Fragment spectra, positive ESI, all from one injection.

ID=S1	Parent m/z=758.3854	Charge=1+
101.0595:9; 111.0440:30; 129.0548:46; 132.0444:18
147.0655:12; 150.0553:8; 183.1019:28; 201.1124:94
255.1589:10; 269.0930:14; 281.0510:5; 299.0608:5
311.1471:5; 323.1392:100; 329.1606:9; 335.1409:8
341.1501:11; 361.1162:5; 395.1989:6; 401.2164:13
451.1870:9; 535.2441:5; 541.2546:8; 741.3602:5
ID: Ranked ion formulas (unconfirmed): C39H56N3O12+, score 0.10. Low-mass fragments fit 147.0655 C6H11O4+, 129.0548 C6H9O3+, 111.0440 C6H7O2+. RT 606 s.

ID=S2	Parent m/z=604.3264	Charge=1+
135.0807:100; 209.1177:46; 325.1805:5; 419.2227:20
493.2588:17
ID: C36H46NO7+; most likely C36H42O7 as [M+NH4]+. No structure assigned. Confidence 0.72. RT 616 s.
Fragment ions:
  493.2588 C30H37O6+ loss of C6H9NO
  419.2227 C27H31O4+ loss of C9H15NO3
  325.1805 C21H25O3+
  209.1177 C12H17O3+
  135.0807 C9H11O+
Structure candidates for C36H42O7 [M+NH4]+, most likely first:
  CC(C)(c1ccc(O)cc1)c1ccc(OCC(O)COc2ccc(C(C)(C)c3ccc(OCC(O)CO)cc3)cc2)cc1 0.53
  none of these 0.47

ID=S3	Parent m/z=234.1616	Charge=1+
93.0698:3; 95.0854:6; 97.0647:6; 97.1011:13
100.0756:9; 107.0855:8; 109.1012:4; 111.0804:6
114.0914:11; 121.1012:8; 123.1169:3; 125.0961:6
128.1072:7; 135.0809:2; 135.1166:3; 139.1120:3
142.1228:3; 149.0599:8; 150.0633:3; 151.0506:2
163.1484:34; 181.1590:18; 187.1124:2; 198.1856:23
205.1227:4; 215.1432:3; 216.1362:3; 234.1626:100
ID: Tentative composition C12H25ClNO+. This scan alone may not settle the call. Confidence 0.77. RT 622 s.
Fragment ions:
  234.1626 C12H25ClNO+ precursor
  198.1856 C12H24NO+ loss of HCl
  142.1228 C8H16NO+ loss of C4H9Cl
  128.1072 C7H14NO+ loss of C5H11Cl
  125.0961 C8H13O+ loss of C4H12ClN
  123.1169 C9H15+ loss of C3H10ClNO
  121.1012 C9H13+ loss of C3H12ClNO
  114.0914 C6H12NO+ loss of C6H13Cl
  111.0804 C7H11O+ loss of C5H14ClN
  109.1012 C8H13+ loss of C4H12ClNO
  107.0855 C8H11+ loss of C4H14ClNO
  100.0756 C5H10NO+ loss of C7H15Cl
  97.1011 C7H13+ loss of C5H12ClNO
  97.0647 C6H9O+ loss of C6H16ClN
  95.0854 C7H11+ loss of C5H14ClNO
  93.0698 C7H9+ loss of C5H16ClNO

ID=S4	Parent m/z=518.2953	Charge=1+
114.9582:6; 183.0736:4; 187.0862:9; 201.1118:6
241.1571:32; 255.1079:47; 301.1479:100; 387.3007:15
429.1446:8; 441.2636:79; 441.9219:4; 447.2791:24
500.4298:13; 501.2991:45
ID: Tentative composition C25H44NO10+. This scan alone may not settle the call. RT 627 s.

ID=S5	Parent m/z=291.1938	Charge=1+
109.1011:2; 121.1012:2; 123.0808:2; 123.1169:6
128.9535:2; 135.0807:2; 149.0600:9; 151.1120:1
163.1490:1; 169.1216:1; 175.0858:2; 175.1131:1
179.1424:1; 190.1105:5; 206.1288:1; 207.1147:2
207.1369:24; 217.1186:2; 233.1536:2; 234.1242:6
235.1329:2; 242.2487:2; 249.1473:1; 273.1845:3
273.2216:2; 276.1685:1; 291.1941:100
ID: Precursor loses H2O to 273.1845. Low-mass fragments fit 163.1490 C12H19+, 151.1120 C10H15O+, 135.0807 C9H11O+, 123.1169 C9H15+, 123.0808 C8H11O+, 121.1012 C9H13+, 109.1011 C8H13+. RT 629 s.

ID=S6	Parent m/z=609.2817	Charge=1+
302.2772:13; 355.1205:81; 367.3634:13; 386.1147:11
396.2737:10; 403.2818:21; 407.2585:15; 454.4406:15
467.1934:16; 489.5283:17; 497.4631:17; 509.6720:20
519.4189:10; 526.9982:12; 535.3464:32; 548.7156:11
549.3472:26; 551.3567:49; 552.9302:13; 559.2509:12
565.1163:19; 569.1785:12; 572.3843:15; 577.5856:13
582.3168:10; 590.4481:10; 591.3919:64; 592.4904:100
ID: Tentative composition C36H42NaO7+. Another ion of the same compound would help confirm this. Some main peaks are unassigned, so the spectrum may be mixed. RT 632 s.

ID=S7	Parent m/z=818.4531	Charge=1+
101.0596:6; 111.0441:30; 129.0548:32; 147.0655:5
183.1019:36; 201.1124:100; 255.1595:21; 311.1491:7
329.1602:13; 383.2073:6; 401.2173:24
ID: [M+NH4]+ of C40H64O16; best candidate, uncertain: O=C1CCCCC(=O)OCCCCOC(=O)CCCCC(=O)OCCCCOC(=O)CCCCC(=O)OCCCCOC(=O)CCCCC(=O)OCCCCO1. Confidence 0.61. RT 634 s.
Fragment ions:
  401.2173 C20H33O8+
  383.2073 C20H31O7+
  329.1602 C16H25O7+
  311.1491 C16H23O6+
  255.1595 C14H23O4+
  201.1124 C10H17O4+
  183.1019 C10H15O3+
  147.0655 C6H11O4+
  129.0548 C6H9O3+
  111.0441 C6H7O2+
  101.0596 C5H9O2+
Structure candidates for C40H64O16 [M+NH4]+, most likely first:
  O=C1CCCCC(=O)OCCCCOC(=O)CCCCC(=O)OCCCCOC(=O)CCCCC(=O)OCCCCOC(=O)CCCCC(=O)OCCCCO1 0.61
  none of these 0.39

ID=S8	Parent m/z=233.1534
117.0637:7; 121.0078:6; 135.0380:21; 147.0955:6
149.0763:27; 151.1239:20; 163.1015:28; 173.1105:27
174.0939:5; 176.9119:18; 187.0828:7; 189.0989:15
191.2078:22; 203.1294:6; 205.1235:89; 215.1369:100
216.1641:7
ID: Ion formula C15H21O2+; adduct and structure open. This scan alone may not settle the call. Some main peaks are unassigned, so the spectrum may be mixed. RT 641 s.

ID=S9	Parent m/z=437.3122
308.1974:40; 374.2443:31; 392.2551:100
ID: Tentative composition C23H41N4O4+. Confidence 0.54. RT 641 s.
Fragment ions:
  392.2551 C21H34N3O4+ loss of C2H7N
  374.2443 C21H32N3O3+ loss of C2H9NO
  308.1974 C16H26N3O3+ loss of C7H15NO

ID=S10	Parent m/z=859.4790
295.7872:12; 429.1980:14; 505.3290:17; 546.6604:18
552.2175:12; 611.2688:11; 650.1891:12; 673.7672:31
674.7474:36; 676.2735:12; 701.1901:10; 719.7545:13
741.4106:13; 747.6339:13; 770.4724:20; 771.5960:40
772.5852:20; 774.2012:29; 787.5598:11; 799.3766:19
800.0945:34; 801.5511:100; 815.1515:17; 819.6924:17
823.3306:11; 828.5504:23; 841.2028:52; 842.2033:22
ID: Tentative composition C42H71N2O16+. Another ion of the same compound would help confirm this. Some main peaks are unassigned, so the spectrum may be mixed. RT 645 s.

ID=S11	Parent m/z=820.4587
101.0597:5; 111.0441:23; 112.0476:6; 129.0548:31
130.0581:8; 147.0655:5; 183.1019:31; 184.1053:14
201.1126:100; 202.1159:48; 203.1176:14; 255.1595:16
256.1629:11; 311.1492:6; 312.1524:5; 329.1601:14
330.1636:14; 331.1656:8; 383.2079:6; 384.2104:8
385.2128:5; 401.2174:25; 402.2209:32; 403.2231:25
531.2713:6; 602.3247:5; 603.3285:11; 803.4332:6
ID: Tentative composition C40H68NO16+. The selected precursor is its M+2 isotope peak. Confidence 0.67. RT 645 s.

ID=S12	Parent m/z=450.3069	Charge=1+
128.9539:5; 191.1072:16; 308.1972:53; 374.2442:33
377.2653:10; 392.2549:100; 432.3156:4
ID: No confident match or formula. RT 651 s.

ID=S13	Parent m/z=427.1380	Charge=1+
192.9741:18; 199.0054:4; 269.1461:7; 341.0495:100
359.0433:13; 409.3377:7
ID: Tentative composition C23H23O8+. This scan alone may not settle the call. Some main peaks are unassigned, so the spectrum may be mixed. RT 654 s.

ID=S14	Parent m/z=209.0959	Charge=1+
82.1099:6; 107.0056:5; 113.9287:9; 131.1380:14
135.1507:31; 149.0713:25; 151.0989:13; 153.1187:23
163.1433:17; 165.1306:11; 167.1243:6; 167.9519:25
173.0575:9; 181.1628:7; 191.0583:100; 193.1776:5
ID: Ion formula C15H13O+; adduct and structure open. This scan alone may not settle the call. Some main peaks are unassigned, so the spectrum may be mixed. RT 655 s.

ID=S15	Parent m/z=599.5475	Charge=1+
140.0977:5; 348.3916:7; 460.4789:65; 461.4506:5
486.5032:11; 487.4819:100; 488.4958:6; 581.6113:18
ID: Ion formula C35H67N8+; adduct and structure open. This scan alone may not settle the call. RT 658 s.

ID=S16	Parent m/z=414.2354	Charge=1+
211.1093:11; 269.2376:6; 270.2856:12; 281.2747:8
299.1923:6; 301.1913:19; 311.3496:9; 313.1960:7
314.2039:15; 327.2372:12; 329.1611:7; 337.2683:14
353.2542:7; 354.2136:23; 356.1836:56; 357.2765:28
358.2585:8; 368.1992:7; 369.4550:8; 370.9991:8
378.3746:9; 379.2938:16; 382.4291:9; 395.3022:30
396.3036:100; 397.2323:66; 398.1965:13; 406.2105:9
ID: Ion formula C21H33N3NaO4+; adduct and structure open. Another ion of the same compound would help confirm this. RT 659 s.

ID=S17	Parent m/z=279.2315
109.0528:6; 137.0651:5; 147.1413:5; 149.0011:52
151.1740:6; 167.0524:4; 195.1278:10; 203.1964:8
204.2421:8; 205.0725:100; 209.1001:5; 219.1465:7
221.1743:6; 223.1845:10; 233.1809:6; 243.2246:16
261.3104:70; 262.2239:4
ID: Ion formula C18H31O2+; adduct and structure open. This scan alone may not settle the call. Some main peaks are unassigned, so the spectrum may be mixed. RT 667 s.

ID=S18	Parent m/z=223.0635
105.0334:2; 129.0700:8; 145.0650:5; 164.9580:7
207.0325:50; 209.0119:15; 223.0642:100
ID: Likely siloxane background ion. Confidence 0.95. RT 667 s.

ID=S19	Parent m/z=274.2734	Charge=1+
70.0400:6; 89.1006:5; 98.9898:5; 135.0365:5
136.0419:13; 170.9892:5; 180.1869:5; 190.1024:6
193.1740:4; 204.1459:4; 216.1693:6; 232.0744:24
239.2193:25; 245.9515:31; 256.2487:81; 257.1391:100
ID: Tentative composition C16H36NO2+. Some main peaks are unassigned, so the spectrum may be mixed. RT 673 s.

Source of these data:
Organism or sample type: Homo sapiens
MS platform: LTQ Orbitrap Velos
Preparation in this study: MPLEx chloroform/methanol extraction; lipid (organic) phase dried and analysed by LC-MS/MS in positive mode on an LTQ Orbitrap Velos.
Sample metadata: time: 0 hours; method: lipidomics, positive mode; treatment: MERS-CoV delta4b mutant infection; material: Calu-3 2B4 cells
Title: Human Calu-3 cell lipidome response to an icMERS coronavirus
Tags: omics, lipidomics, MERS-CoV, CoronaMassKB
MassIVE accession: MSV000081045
